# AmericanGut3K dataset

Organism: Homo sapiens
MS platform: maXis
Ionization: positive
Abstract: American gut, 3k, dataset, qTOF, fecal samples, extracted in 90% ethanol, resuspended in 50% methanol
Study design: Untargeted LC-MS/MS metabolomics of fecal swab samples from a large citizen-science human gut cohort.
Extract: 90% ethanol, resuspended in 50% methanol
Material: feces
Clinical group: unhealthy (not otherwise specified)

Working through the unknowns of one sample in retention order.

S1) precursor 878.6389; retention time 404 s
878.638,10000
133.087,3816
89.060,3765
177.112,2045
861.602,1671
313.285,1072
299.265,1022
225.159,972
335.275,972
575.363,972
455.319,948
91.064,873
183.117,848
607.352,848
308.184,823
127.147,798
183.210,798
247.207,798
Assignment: Best ion formula, uncertain: C43H92NO16+. A better scan would help confirm this.

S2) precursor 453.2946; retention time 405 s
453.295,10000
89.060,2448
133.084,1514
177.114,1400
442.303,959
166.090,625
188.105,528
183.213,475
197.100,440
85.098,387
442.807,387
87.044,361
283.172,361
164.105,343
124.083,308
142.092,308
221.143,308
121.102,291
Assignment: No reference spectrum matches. No formula scored well. Low-mass fragments fit 121.102 C9H13+, 89.060 C4H9O2+, 87.044 C4H7O2+. Commonly read as 89.060 (polyethylene glycol unit), though other structures fit.

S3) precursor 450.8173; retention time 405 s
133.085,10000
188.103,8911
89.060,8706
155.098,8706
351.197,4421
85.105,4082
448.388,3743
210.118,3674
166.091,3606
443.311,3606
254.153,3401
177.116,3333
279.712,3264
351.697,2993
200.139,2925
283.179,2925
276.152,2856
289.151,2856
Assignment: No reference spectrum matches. No formula scored well. Low-mass fragments fit 89.060 C4H9O2+. Commonly read as 89.060 (polyethylene glycol unit), though other structures fit.

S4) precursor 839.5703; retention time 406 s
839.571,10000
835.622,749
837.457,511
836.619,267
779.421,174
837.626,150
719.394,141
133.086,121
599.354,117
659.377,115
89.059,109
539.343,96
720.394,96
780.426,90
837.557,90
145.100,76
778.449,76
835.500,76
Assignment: Best ion formula, uncertain: C41H84NaO15+. This ion alone may not settle the call.

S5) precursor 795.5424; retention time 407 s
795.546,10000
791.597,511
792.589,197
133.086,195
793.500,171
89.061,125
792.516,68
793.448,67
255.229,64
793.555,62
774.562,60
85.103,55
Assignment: Best ion formula, uncertain: C39H80NaO14+. This ion alone may not settle the call.

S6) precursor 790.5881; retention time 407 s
790.592,10000 "C39H84NO14+ precursor"
133.086,3003 "C6H13O3+"
89.060,2150 "C4H9O2+"
788.545,1268
177.114,1106 "C11H15NO+•"
774.568,1052
773.560,899 "C39H81O14+ (loss of NH3)"
175.101,657
99.118,638
787.452,540
255.226,423
111.118,405
183.206,396
271.265,396
221.137,369 "C10H21O5+"
548.797,369
91.075,351 "C4H11O2+"
228.239,351
Assignment: Best ion formula, uncertain: C39H84NO14+. Confidence 0.75.

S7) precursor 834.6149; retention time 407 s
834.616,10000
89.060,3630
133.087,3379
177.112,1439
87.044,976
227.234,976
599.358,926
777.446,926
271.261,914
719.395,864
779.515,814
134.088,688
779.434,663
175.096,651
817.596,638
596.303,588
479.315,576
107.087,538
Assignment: Best ion formula, uncertain: C41H88NO15+. A better scan would help confirm this.

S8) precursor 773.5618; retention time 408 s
255.232,10000 "C16H31O2+"
89.061,5083
177.113,2771 "C8H17O4+"
773.564,2771 "C39H81O14+ precursor"
133.087,1573
256.234,1248
227.234,1011
315.299,899
573.317,712
772.015,637
271.262,599 "C17H35O2+"
159.097,574
178.117,537
221.132,537 "C17H17+"
769.478,512
221.153,499 "C14H21O2+"
696.937,499
770.451,475
Assignment: Best ion formula, uncertain: C39H81O14+. This ion alone may not settle the call. Confidence 0.73.

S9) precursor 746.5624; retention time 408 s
746.563,10000 "C37H80NO13+ precursor"
89.060,2976 "C4H9O2+"
133.086,2534 "C6H13O3+"
177.113,1558
729.528,1299
271.260,970
117.091,629 "C6H13O2+"
730.540,594
131.073,510
85.101,482 "C6H13+"
183.211,405 "C13H27+"
691.409,370
135.098,342
113.130,328
316.298,328 "C22H38N+"
178.116,321
742.780,321
163.107,307
Assignment: Likely formula C37H76O13 ([M+NH4]+, ion C37H80NO13+). Confidence 0.75.
Structure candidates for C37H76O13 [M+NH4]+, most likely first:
33% CCCCCCCCCCCCCOCCOCCOCCOCCOCCOCCOCCOCCOCCOCCOCCOCCO
4% CC(C)CCCCCCCCCCOCCOCCOCCOCCOCCOCCOCCOCCOCCOCCOCCOCCO
63% something else

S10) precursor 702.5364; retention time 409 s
702.535,10000 "C35H76NO12+ precursor"
89.061,2612
133.087,1869 "C6H13O3+"
685.509,1759 "C35H73O12+ (loss of NH3)"
177.111,980 "C8H17O4+"
85.102,653
686.516,500
87.044,416 "C4H7O2+"
131.070,416 "C6H11O3+"
503.306,400 "C22H47O12+"
99.117,385 "C7H15+"
221.132,363 "C17H17+"
178.115,295
183.210,269 "C13H27+"
271.234,253
137.139,232
189.165,232
671.845,226
Assignment: The ion is C35H76NO12+. Confidence 0.98.

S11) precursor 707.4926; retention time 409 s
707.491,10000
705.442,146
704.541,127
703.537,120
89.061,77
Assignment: Best ion formula, uncertain: C35H72NaO12+. This ion alone may not settle the call.

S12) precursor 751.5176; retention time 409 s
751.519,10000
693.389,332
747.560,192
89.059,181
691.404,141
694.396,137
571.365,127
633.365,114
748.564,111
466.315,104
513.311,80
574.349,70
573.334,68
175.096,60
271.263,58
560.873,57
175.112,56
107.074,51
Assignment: Best ion formula, uncertain: C37H76NaO13+. This ion alone may not settle the call.

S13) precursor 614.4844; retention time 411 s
614.482,10000 "C31H68NO10+ precursor"
597.456,3784 "C31H65O10+ (loss of NH3)"
89.060,3528 "C4H9O2+"
133.087,2295 "C6H13O3+"
598.467,1398
177.112,1367 "C8H17O4+"
85.101,1177 "C6H13+"
99.117,495 "C7H15+"
221.138,432 "C10H21O5+"
127.148,428 "C9H19+"
599.454,423
245.941,377
415.248,351
183.211,326 "C13H27+"
265.160,317 "C19H21O+"
255.229,296
103.040,284
141.163,258 "C10H21+"
Assignment: [M+NH4]+ of C31H64O10; a weak lead is CCCCCCCCCCCCCOCCOCCOCCOCCOCCOCCOCCOCCOCCO or something close to it. Class: Organooxygen compounds. Confidence 0.51.
Structure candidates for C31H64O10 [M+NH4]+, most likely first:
37% CCCCCCCCCCCCCOCCOCCOCCOCCOCCOCCOCCOCCOCCO
6% CC(C)CCCCCCCCCCOCCOCCOCCOCCOCCOCCOCCOCCOCCO
4% CCCCCCCCCCC(C)COCCOCCOCCOCCOCCOCCOCCOCCOCCO
53% something else

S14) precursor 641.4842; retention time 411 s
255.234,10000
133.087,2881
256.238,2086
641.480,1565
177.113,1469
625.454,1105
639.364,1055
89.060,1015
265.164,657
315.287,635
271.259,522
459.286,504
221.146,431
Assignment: The ion is C33H69O11+. A better scan would help confirm this.

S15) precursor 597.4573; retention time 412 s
255.233,10000 "C16H31O2+"
133.086,3179 "C6H13O3+"
597.458,2751 "C31H65O10+ precursor"
89.060,2301 "C4H9O2+"
256.235,1910
177.114,1904
221.140,1443
581.429,864
117.090,660 "C6H13O2+"
271.261,625 "C17H35O2+"
227.237,596 "C15H31O+"
99.121,584
415.253,502 "C18H39O10+"
371.228,473 "C16H35O9+"
272.267,409
Assignment: Best ion formula, uncertain: C31H65O10+. A better scan would help confirm this. Confidence 0.88.
Structure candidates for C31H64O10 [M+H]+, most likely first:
11% CCCCCCCCCCCCCOCCOCCOCCOCCOCCOCCOCCOCCOCCO
8% COCCCCCCC(OC)C(CCCCCCCCOCCOCCOCCOCCOCCOCCO)OC
3% CCCCCCCC(CCCCC)OCCOCCOCCOCCOCCOCCOCCOCCOCCO
78% something else
